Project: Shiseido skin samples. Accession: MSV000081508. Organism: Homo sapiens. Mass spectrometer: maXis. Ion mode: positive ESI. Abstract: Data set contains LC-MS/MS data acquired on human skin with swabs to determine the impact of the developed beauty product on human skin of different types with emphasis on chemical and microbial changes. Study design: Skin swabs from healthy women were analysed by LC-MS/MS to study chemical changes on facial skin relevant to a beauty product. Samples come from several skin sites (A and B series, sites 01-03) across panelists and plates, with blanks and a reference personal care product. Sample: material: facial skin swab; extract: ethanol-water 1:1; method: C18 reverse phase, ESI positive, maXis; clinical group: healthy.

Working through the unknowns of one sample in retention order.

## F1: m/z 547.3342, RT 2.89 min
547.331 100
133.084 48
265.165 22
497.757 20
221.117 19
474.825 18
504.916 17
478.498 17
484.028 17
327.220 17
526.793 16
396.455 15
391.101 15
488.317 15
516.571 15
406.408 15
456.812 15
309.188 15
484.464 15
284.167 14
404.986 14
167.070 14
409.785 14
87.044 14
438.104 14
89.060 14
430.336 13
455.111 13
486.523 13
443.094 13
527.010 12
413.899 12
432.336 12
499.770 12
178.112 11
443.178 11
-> [M+H]+ of C24H50O13, probably dodecaethylene glycol, OCCOCCOCCOCCOCCOCCOCCOCCOCCOCCOCCOCCO. Some main peaks are unassigned, so the spectrum may be mixed.

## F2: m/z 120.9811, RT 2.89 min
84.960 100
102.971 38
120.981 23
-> Reads as inorganic or metal-containing ion. A better scan would help confirm this.

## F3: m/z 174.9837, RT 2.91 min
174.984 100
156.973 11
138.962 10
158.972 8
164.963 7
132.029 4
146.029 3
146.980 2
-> Reads as inorganic or metal-containing ion. A better scan would help confirm this.

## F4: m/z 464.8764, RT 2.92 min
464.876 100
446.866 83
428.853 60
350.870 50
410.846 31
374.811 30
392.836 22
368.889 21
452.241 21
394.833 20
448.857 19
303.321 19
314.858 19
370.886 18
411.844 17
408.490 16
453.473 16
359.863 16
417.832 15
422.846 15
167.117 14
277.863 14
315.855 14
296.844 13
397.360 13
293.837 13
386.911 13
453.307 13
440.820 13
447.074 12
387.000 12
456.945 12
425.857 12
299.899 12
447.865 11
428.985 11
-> Mass differences fit H2O to 446.866, 2 H2O to 428.853, 3 H2O to 410.846.

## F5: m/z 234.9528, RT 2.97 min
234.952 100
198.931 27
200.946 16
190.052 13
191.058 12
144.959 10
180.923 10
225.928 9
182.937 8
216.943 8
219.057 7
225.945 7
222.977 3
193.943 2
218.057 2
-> Mass differences fit H2O to 216.943, 2 H2O to 198.931, 3 H2O to 180.923.

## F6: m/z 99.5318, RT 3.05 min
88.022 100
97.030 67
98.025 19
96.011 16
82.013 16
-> No confident match or formula.

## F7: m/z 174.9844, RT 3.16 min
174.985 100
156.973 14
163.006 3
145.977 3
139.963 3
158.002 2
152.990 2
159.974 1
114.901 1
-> Reads as inorganic or metal-containing ion. A better scan would help confirm this.

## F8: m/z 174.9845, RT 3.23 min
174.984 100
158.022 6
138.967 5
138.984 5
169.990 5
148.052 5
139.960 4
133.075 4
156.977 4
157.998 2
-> Reads as inorganic or metal-containing ion. A better scan would help confirm this.
